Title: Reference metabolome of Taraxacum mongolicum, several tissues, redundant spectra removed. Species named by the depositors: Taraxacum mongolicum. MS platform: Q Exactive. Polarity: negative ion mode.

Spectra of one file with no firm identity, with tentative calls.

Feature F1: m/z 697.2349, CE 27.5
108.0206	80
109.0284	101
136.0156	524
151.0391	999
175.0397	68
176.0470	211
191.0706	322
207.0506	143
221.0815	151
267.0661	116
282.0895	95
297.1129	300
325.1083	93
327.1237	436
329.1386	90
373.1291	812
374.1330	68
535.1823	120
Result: Likely formula C32H42O17 ([M-H]-, ion C32H41O17-).

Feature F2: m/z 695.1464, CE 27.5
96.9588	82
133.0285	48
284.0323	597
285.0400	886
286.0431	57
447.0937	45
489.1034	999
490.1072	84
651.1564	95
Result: Composition C30H31O19-; not identified further.

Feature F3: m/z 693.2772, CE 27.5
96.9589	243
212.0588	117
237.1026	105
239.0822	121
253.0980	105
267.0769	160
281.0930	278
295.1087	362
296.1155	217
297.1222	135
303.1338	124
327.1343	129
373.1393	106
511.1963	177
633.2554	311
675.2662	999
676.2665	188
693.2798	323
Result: Composition C35H41N4O11-; not identified further.

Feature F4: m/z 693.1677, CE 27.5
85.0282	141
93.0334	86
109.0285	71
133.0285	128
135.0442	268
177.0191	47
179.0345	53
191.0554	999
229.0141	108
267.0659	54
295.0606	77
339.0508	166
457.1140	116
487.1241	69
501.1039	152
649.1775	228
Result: Likely formula C31H34O18 ([M-H]-, ion C31H33O18-).

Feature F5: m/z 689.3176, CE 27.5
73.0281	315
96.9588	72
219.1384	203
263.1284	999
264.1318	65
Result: Tentative composition C36H49O13-.

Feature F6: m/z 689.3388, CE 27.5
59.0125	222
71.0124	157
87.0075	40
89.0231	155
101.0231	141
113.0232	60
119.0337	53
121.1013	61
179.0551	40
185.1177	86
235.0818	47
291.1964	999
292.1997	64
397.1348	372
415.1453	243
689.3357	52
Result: Composition C33H53O15-; not identified further.

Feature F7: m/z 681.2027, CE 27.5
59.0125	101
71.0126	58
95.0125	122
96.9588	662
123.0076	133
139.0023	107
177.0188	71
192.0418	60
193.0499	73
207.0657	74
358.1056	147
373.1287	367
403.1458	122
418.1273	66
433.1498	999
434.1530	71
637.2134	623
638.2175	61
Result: Likely formula C31H38O17 ([M-H]-, ion C31H37O17-).

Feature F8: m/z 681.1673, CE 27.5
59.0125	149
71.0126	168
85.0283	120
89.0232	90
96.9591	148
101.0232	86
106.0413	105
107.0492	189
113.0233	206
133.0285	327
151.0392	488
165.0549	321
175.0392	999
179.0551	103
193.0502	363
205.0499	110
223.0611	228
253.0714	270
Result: Fragments with one fitting formula: 106.0413 C5H4N3-.

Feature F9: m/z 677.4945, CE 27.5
81.0333	65 = C3H3N3-•
83.0489	185
96.9589	16
125.0708	12
207.1500	11 = C12H19N2O-
224.1764	31
225.1603	124 = C10H19N5O-•
226.1639	8
242.1867	11
333.2305	11 = C18H29N4O2-
341.2907	14
367.2707	11
433.3176	16
450.3434	15
451.3287	62 = C24H43N4O4-
593.4395	10 = C31H57N6O5- loss of C5H8O
659.4831	14
677.4966	999 = C36H65N6O6- precursor
Result: Tentative composition C36H65N6O6-.

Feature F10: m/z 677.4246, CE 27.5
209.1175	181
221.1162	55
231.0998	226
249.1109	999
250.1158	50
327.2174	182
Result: Unknown.

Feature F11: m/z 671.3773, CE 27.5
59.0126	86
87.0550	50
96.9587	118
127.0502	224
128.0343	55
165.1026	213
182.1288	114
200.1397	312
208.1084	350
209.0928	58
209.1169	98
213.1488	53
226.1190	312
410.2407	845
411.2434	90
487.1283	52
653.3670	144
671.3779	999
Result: Mass differences fit H2O to 653.3670.

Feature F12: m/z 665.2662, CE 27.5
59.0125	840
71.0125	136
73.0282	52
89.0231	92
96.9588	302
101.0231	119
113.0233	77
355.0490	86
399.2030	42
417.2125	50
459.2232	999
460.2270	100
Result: Composition C29H45O17-; not identified further.

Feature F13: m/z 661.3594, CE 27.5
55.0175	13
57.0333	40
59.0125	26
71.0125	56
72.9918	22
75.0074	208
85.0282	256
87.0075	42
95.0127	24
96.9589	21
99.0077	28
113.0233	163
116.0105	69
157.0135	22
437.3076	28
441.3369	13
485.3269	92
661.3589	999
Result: Tentative composition C36H53O11-. This spectrum alone may not be enough to confirm it.

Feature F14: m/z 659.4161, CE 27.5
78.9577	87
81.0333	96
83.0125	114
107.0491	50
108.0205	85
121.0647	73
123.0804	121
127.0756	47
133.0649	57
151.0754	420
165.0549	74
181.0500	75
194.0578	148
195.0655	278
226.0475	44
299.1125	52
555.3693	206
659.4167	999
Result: Fragments with one fitting formula: 108.0205 C4H2N3O-.

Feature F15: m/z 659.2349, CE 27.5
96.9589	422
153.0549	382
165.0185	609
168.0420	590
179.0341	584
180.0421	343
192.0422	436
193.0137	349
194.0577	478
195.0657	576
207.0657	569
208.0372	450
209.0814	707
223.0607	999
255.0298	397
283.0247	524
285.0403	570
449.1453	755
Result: Fragments with one fitting formula: 168.0420 C6H6N3O3-.

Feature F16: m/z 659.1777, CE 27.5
96.9590	78
133.0284	126
151.0024	68
175.0388	45
255.0297	527
256.0372	274
283.0247	994
284.0323	579 = C15H8O6-•
285.0403	999 = C15H9O6-
286.0438	58
299.0562	41 = C16H11O6-
339.0506	68
593.1461	41 = C34H25O10- loss of CH6O3
641.1671	63 = C35H29O12- loss of H2O
659.1766	54 = C35H31O13- precursor
Result: Tentative composition C35H31O13-.

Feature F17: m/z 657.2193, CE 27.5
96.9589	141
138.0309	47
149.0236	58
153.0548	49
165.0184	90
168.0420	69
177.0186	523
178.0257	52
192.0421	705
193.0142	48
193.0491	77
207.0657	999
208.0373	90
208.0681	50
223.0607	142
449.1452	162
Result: Likely formula C33H38O14 ([M-H]-, ion C33H37O14-).

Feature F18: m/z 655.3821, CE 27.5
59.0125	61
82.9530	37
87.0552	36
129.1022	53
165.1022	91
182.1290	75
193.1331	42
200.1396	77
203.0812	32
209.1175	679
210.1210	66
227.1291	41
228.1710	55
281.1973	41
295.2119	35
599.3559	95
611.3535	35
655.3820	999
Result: Not annotated.

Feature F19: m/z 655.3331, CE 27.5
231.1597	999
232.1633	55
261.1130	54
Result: No confident match or formula.

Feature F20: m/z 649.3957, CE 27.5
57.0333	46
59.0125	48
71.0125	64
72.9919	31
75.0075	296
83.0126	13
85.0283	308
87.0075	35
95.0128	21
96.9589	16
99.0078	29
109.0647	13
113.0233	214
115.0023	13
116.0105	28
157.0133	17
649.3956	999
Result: Likely formula C36H58O10 ([M-H]-, ion C36H57O10-).

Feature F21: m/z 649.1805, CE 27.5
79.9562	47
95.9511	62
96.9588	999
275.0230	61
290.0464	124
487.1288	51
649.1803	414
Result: Tentative composition C27H37O16S-.

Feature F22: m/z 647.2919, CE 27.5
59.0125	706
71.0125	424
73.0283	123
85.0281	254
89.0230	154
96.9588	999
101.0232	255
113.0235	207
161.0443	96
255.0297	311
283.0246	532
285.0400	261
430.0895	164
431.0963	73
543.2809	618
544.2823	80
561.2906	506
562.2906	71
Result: Tentative composition C30H47O15-. This spectrum alone may not be enough to confirm it.

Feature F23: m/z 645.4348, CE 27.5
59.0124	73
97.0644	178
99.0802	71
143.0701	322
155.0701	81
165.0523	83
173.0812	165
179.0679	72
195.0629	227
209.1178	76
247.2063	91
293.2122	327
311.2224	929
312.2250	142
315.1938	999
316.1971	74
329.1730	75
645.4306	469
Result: Unassigned.

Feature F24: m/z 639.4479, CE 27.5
78.9578	54
99.0804	41
127.1117	30
171.1020	69
183.1383	84
193.1227	33
197.1175	29
209.1174	29
211.1334	584
221.1175	24
229.1441	255 = C12H21O4-
291.1970	26 = C18H27O3-
309.2068	49
311.2220	36
327.2175	128 = C18H31O5-
329.2334	438 = C18H33O5-
330.2355	27
639.4474	999 = C36H63O9- precursor
Result: Tentative composition C36H63O9-.

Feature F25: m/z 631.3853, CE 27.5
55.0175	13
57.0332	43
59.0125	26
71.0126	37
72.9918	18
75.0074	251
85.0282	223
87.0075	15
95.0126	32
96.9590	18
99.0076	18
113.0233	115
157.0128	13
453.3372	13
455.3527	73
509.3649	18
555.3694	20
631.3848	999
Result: Composition C36H55O9-; not identified further.
